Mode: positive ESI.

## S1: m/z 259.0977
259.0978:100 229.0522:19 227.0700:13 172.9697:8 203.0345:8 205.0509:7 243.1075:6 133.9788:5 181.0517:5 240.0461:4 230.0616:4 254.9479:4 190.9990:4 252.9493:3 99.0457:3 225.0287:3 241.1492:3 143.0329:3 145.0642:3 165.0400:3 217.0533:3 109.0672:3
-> Precursor loses CH4O to 227.0700, C4H8 to 203.0345, C6H6 to 181.0517. Ion formula C15H15O4+; adduct and structure open. This scan alone may not settle the call. tR 0.7 min.

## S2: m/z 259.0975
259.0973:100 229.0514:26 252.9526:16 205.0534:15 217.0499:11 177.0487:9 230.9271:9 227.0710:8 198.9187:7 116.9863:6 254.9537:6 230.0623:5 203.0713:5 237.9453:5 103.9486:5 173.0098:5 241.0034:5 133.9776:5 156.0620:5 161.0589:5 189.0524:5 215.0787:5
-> Precursor loses CH4O to 227.0710, C3H6 to 217.0499. Ion formula C15H15O4+; adduct and structure open. This scan alone may not settle the call. tR 0.7 min.

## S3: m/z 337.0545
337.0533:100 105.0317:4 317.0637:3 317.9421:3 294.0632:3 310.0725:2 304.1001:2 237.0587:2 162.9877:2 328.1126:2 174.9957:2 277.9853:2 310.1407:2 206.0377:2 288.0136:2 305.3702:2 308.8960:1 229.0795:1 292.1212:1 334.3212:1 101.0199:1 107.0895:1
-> Ion formula C13H14NaO9+; adduct and structure open. This ion alone may not settle the call. tR 1.2 min.

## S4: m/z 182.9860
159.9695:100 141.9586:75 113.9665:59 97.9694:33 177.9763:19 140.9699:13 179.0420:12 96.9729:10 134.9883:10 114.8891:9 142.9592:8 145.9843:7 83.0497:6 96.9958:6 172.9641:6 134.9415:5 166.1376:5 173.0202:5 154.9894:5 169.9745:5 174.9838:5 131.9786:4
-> Reads as inorganic or metal-containing ion. (p = 0.80). tR 0.7 min.

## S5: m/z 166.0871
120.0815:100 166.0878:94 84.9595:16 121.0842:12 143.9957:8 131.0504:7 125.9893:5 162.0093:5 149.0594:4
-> Precursor loses CH2O2 to 120.0815. Fragments with one fitting formula: 120.0815 C8H10N+. Often a marker: 120.0815 (phenylalanine immonium); isomers are possible. Ranked ion formulas (unconfirmed): C9H12NO2+ (score 0.65, explains 33%). If right, neutral C9H11NO2, [M+H]+. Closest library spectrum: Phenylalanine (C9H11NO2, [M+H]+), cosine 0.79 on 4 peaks; too weak to name it. tR 0.7 min.

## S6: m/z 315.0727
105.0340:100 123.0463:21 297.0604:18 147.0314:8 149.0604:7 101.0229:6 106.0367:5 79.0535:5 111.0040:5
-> Precursor loses H2O to 297.0604. Ion C14H11N4O5+, likely [M+H]+ of C14H10N4O5; structure open. This scan alone may not settle the call. (p = 0.71). tR 1.2 min.

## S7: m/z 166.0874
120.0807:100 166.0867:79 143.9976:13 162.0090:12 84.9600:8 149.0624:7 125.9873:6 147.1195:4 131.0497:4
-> Precursor loses CH2O2 to 120.0807. [M+H]+ of C9H11NO2, probably Phenylalanine, NC(Cc1ccccc1)C(=O)O. Likely class: Carboxylic acids and derivatives. This scan alone may not settle the call. (p = 0.84). tR 0.7 min.
Chance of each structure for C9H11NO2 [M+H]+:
- Phenylalanine, NC(Cc1ccccc1)C(=O)O: 84%
- not listed: 16%

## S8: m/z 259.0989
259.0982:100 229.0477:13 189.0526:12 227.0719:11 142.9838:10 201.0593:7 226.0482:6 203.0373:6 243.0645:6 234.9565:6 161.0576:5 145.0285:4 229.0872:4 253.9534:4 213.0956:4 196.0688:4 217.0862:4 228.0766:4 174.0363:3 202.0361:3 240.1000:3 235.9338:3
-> Precursor loses CH2O to 229.0872, CH4O to 227.0719, C4H8 to 203.0373. Ion formula C15H15O4+; adduct and structure open. This scan alone may not settle the call. tR 0.7 min.

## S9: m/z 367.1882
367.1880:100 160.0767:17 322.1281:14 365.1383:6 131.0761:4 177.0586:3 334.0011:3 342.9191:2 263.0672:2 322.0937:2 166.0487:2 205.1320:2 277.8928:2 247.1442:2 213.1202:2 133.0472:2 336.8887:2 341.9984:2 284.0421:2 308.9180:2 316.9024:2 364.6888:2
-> Precursor loses C2H7N to 322.1281. Ion formula C18H27N2O6+; adduct and structure open. This scan alone may not settle the call. tR 0.7 min.

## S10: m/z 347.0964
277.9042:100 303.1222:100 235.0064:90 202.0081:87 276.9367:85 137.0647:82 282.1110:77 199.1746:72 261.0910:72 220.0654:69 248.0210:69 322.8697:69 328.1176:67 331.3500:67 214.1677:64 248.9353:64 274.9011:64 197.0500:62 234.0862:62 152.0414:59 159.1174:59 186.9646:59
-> Tentative composition C12H20NaO10+. This scan alone may not settle the call. Much of the strong signal is not assigned to this ion. tR 1.1 min.

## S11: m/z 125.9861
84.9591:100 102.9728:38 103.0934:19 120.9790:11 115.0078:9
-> Reads as calcium adduct ion (CaC3H4NO2+). (p = 0.89). tR 0.6 min.

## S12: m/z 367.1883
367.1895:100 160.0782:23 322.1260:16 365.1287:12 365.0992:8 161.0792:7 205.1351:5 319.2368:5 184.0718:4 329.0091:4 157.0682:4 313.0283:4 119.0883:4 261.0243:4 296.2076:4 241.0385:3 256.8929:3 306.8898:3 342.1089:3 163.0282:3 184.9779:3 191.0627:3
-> Precursor loses C6H10O5 to 205.1351. Ion formula C18H27N2O6+; adduct and structure open. This scan alone may not settle the call. tR 0.7 min.

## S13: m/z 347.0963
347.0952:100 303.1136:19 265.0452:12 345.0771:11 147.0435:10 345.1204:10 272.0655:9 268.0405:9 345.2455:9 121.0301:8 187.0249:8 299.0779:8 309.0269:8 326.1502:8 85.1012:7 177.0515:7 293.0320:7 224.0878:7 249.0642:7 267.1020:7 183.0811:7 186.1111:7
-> Tentative composition C12H20NaO10+. This scan alone may not settle the call. tR 1.1 min.

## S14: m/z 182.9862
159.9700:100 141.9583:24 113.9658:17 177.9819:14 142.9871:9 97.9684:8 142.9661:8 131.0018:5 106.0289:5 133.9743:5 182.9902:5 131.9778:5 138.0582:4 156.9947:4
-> Reads as inorganic or metal-containing ion. (p = 0.80). tR 0.7 min.

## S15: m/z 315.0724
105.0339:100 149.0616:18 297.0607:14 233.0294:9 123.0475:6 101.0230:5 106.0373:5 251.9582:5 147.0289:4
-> Precursor loses H2O to 297.0607. Tentative composition C13H15O9+. (p = 0.50). tR 1.2 min.
Chance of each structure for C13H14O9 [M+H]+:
- 2-benzoyloxy-3,4,5-trihydroxyhexanedioic acid, O=C(OC(C(=O)O)C(O)C(O)C(O)C(=O)O)c1ccccc1: 48%
- not listed: 52%

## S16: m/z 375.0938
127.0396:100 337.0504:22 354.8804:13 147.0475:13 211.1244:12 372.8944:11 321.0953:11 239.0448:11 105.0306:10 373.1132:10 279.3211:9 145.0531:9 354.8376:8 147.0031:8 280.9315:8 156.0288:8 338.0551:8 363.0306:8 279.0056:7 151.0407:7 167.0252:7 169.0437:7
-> Ion formula C15H19O11+; adduct and structure open. This scan alone may not settle the call. tR 1.2 min.

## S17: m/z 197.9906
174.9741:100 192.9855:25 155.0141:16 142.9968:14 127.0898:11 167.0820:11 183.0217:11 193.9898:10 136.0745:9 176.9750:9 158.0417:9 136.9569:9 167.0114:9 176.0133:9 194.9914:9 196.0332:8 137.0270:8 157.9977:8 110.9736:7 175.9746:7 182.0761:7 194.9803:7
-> Reads as inorganic or metal-containing ion. This scan alone may not settle the call. (p = 0.74). tR 1.0 min.

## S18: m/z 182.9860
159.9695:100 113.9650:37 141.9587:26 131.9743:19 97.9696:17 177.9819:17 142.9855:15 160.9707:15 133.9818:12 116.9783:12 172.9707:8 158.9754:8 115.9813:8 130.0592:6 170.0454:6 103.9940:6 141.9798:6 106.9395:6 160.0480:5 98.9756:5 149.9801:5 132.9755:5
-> Reads as inorganic or metal-containing ion. (p = 0.80). tR 0.7 min.

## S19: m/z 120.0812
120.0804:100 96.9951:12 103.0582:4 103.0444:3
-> Tentative composition C8H10N+. This scan alone may not settle the call. tR 0.8 min.

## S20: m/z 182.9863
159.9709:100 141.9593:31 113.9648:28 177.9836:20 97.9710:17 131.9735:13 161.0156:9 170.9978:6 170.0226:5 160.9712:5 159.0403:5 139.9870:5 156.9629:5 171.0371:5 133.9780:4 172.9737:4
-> Reads as inorganic or metal-containing ion. (p = 0.80). tR 0.6 min.

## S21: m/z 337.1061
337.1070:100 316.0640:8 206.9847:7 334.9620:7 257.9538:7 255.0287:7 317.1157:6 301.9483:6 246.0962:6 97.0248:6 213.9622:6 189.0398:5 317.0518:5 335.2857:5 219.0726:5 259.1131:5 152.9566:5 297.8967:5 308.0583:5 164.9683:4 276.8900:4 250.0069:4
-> Tentative composition C18H18NaO5+. This scan alone may not settle the call. tR 1.1 min.

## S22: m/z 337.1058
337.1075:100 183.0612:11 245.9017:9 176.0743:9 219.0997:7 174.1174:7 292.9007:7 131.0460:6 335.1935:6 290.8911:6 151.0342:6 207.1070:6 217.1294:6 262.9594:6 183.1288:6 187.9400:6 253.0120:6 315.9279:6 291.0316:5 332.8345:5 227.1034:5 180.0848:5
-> Tentative composition C18H18NaO5+. This scan alone may not settle the call. tR 1.1 min.

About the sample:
Organism or sample type: Citrus sinensis
MS platform: maXis 4G
Preparation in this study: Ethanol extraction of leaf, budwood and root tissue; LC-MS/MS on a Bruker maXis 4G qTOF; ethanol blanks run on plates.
Material: Leaf
Setting: orchard grove
Strain: Hamlin scion
Health: Survivor
Genotype: rootstock Swingle
Disease rating: 1
Extract: ethanol
Data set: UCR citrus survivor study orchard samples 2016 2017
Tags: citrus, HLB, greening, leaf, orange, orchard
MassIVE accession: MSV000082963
